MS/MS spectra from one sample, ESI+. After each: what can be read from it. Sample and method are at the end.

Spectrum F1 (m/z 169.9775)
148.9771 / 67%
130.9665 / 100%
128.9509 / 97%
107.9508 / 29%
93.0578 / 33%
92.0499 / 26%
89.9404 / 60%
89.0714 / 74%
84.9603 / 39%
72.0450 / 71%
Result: Reads as inorganic or metal-containing ion. tR 2.1 min.

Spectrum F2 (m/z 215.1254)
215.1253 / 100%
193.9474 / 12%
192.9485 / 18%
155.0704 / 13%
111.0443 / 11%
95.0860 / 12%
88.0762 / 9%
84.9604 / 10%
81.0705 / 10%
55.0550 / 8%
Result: Best ion formula, uncertain: C9H20NaO4+. This spectrum alone may not be enough to confirm it. tR 2.1 min.

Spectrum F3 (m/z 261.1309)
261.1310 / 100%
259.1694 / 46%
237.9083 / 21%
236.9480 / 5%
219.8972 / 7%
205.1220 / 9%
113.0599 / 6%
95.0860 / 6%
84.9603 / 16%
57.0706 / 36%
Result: Best ion formula, uncertain: C10H22NaO6+. This ion alone may not settle the call. tR 2.1 min.

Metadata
MS platform: Q Exactive
Run type: blank
Method: C8 column, positive mode, Q Exactive
Data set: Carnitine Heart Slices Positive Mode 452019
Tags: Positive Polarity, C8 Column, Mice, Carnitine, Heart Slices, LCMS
